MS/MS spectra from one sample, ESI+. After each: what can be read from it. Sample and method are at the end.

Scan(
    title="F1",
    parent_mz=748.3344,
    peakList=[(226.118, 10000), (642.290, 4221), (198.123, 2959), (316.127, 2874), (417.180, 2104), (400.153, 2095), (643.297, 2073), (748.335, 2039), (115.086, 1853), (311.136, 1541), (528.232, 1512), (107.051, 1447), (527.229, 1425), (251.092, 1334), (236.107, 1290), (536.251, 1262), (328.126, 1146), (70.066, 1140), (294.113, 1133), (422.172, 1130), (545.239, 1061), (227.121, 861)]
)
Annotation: Low-mass fragments fit 115.086 C5H11N2O+, 70.066 C4H8N+. No confident formula. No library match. Retention time: 4.9 min.

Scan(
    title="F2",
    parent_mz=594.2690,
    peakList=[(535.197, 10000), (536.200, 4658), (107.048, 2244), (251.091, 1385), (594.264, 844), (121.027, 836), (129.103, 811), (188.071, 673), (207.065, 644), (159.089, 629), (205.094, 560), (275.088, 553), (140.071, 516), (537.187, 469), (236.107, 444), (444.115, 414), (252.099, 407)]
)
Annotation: Low-mass fragments fit 140.071 C7H10NO2+, 129.103 C6H13N2O+. No confident formula. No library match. Retention time: 4.5 min.

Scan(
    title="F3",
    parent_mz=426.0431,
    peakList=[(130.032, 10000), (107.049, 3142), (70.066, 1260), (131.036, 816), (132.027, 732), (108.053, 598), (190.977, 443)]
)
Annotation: Low-mass fragments fit 107.049 C7H7O+, 70.066 C4H8N+. No confident formula. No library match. Retention time: 5.9 min.

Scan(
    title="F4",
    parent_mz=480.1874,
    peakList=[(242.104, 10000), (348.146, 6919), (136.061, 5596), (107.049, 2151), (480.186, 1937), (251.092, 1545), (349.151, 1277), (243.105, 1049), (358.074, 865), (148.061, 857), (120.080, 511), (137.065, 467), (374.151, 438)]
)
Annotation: Losses from the precursor: C5H8O4 to 348.146. Low-mass fragments fit 120.080 C8H10N+. No confident formula. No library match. Retention time: 4.4 min.

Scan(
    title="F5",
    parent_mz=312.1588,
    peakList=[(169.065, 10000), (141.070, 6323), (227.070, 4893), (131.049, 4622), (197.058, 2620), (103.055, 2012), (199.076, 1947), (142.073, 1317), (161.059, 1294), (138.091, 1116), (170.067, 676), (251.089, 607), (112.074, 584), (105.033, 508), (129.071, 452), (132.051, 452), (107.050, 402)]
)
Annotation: [M+H]+ of C19H21NO3, probably Piperettine, O=C(C=CC=CC=Cc1ccc2c(c1)OCO2)N1CCCCC1. Class: Benzodioxoles. Confidence 0.70. Retention time: 6.7 min.
Chance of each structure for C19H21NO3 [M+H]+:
Piperettine, O=C(C=CC=CC=Cc1ccc2c(c1)OCO2)N1CCCCC1, p=70%
not listed, p=30%
Peak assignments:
103.055 = C8H7+
105.033 = C7H5O+
107.050 = C7H7O+
131.049 = C9H7O+
138.091 = C8H12NO+ (*C=CC(=O)N1CCCCC1)
141.070 = C11H9+
161.059 = C10H9O2+
169.065 = C12H9O+
199.076 = C13H11O2+ (*C=CC=CC=Cc1ccc2c(c1)OCO2)
227.070 = C14H11O3+ (*C(=O)C=CC=CC=Cc1ccc2c(c1)OCO2)

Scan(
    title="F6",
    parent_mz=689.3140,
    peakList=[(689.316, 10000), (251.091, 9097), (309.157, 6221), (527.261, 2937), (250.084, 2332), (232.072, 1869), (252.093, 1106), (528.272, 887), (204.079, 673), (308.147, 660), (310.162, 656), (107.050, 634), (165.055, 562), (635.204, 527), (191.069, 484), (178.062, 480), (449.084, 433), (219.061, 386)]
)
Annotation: Losses from the precursor: C6H10O5 to 527.261. Low-mass fragments fit 107.050 C7H7O+. No confident formula. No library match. Retention time: 5.3 min.

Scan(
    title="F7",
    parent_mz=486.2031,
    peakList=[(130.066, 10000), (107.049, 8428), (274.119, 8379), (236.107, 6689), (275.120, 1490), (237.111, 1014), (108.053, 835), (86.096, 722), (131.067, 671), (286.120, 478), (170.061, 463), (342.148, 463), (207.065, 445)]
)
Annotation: Low-mass fragments fit 130.066 C9H8N+, 86.096 C5H12N+. No confident formula. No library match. Retention time: 4.9 min.

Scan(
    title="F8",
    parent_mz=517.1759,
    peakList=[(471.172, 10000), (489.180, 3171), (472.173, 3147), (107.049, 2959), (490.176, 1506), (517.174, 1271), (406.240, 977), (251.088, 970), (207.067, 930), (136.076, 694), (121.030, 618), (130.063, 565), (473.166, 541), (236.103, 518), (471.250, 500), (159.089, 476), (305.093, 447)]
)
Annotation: Losses from the precursor: CO to 489.180. Low-mass fragments fit 136.076 C8H10NO+. No confident formula. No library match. Retention time: 5.1 min.

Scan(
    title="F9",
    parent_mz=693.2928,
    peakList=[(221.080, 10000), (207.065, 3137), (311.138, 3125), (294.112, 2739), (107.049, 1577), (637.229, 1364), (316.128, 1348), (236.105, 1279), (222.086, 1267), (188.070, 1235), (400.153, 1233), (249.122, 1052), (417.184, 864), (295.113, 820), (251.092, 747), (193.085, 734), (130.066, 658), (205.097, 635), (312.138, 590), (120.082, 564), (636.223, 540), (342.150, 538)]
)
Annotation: Losses from the precursor: C4H8 to 637.229. Low-mass fragments fit 130.066 C9H8N+, 107.049 C7H7O+. No confident formula. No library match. Retention time: 5.0 min.

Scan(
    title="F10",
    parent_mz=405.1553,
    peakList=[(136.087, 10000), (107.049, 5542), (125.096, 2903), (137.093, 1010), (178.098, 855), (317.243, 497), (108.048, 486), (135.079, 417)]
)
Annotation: Low-mass fragments fit 125.096 C8H13O+, 107.049 C7H7O+. Candidate ion formulas, none certain: C22H21N4O4+ 0.47. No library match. Retention time: 7.0 min.

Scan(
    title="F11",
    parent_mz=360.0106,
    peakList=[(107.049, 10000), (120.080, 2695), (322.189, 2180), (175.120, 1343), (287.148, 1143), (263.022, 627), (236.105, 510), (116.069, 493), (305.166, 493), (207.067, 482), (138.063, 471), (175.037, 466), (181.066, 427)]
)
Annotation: Low-mass fragments fit 120.080 C8H10N+, 107.049 C7H7O+. No confident formula. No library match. Retention time: 4.6 min.

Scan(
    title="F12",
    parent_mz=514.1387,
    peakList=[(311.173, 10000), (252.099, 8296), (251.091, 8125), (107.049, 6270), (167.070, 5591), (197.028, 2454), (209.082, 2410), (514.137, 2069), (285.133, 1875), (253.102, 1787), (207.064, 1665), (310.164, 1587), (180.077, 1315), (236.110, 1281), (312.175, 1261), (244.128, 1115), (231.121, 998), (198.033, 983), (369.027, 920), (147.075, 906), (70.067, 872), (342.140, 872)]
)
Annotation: Candidate ion formulas, none certain: C22H28NO11S+ 0.73. If C22H28NO11S+: peaks explained: 369.027 C15H13O9S+, 310.164 C16H24NO5+, 285.133 C14H21O6+, 251.091 C13H15O5+, 236.110 C13H18NOS+, 231.121 C15H19S+, 209.082 C11H13O4+, 207.064 C11H11O4+, 197.028 C5H9O8+, 167.070 C9H11O3+, 107.049 C7H7O+. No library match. Retention time: 4.9 min.

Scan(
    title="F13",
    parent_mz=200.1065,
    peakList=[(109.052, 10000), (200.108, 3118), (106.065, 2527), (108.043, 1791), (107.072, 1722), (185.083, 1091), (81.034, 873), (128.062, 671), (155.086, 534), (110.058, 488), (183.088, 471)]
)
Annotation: Tentatively 3-(4-methylanilino)phenol, Cc1ccc(Nc2cccc(O)c2)cc1 or a related isomer (C13H13NO, [M+H]+). Class: Benzene and substituted derivatives. Confidence 0.50. Retention time: 5.8 min.
Peak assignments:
81.034 = C5H5O+
106.065 = C7H8N+
107.072 = C7H9N+•
109.052 = C6H7NO+•
155.086 = C12H11+
185.083 = C12H11NO+•
200.108 = precursor

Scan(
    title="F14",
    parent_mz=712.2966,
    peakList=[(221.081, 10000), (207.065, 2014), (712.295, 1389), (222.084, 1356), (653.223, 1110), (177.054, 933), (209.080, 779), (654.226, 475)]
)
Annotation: Best ion formula, uncertain: C37H46NO13+. Confidence 0.59. Retention time: 4.7 min.
Peak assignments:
177.054 = C10H9O3+
207.065 = C11H11O4+
209.080 = C11H13O4+
221.081 = C12H13O4+
653.223 = C34H37O13+
712.295 = precursor

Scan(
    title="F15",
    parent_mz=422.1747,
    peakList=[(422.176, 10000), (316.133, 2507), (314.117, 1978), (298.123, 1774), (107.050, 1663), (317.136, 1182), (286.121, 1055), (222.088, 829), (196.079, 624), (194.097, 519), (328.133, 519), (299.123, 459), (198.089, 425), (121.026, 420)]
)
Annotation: Candidate ion formulas, none certain: C20H28N3O5S+ 0.35. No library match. Retention time: 5.6 min.

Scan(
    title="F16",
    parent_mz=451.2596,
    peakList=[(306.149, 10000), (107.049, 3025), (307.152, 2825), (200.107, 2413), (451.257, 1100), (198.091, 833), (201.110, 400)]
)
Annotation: Best ion formula, uncertain: C27H35N2O4+. Confidence 0.70. Retention time: 4.7 min.
Peak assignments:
107.049 = C7H7O+
198.091 = C13H12NO+
200.107 = C13H14NO+
306.149 = C20H20NO2+
451.257 = precursor

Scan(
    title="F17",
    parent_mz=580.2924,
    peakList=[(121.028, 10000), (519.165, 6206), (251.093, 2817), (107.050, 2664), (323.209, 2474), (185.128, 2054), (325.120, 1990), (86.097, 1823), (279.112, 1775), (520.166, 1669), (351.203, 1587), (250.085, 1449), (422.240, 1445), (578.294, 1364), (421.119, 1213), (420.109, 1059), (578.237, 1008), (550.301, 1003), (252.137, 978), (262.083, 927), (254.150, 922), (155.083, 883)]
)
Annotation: Low-mass fragments fit 107.050 C7H7O+, 86.097 C5H12N+. No confident formula. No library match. Retention time: 4.5 min.

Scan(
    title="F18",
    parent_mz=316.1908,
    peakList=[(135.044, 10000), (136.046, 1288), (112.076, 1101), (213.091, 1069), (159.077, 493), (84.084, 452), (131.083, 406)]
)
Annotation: [M+H]+ of C19H25NO3, probably piperettine, O=C(CCCCC=Cc1ccc2c(c1)OCO2)N1CCCCC1. Class: Benzodioxoles. Confidence 0.77. Retention time: 6.8 min.
Chance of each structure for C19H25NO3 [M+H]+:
piperettine, O=C(CCCCC=Cc1ccc2c(c1)OCO2)N1CCCCC1, p=77%
not listed, p=23%
Peak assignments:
112.076 = C6H10NO+ (*C(=O)N1CCCCC1)
135.044 = C8H7O2+
213.091 = C14H13O2+

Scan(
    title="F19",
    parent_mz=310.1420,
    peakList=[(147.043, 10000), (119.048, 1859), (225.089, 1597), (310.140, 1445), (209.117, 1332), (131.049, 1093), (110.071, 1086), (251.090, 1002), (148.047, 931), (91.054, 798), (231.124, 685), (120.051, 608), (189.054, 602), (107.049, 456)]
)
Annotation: [M+Na]+ of C17H21NO3, probably Piperanine, O=C(C=CCCc1ccc2c(c1)OCO2)N1CCCCC1. Class: Benzodioxoles. This ion alone may not settle the call. Confidence 0.79. Retention time: 6.1 min.
Peak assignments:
91.054 = C7H7+ benzyl/tropylium
107.049 = C7H7O+ hydroxybenzyl
119.048 = C8H7O+
131.049 = C9H7O+
147.043 = C9H7O2+
189.054 = C11H9O3+
209.117 = C12H17O3+
225.089 = C13H14NaO2+
310.140 = precursor

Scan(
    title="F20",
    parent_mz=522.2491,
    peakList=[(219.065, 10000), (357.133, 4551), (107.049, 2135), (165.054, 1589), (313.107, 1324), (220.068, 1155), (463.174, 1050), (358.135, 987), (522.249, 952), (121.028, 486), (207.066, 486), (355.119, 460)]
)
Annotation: Losses from the precursor: C3H9N to 463.174. Low-mass fragments fit 107.049 C7H7O+. No confident formula. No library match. Retention time: 4.6 min.

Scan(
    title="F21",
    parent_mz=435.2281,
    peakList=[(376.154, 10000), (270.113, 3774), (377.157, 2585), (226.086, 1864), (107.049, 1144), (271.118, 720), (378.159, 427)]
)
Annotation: Losses from the precursor: C3H9N to 376.154. Low-mass fragments fit 107.049 C7H7O+. No confident formula. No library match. Retention time: 4.6 min.

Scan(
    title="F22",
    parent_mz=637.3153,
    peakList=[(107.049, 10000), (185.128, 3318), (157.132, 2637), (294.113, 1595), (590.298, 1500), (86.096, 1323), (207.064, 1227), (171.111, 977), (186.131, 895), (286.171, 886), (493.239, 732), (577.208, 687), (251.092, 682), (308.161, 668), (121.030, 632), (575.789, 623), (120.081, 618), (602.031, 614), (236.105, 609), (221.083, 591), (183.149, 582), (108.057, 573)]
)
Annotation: Low-mass fragments fit 120.081 C8H10N+, 86.096 C5H12N+. No confident formula. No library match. Retention time: 4.8 min.

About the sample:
Source given for the study: food metagenome
MS platform: maXis
Preparation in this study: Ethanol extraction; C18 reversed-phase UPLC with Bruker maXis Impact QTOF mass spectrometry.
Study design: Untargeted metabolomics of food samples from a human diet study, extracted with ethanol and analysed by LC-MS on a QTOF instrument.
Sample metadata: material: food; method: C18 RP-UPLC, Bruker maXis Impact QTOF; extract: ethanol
Dataset: ONR - Human Diet - QTOF
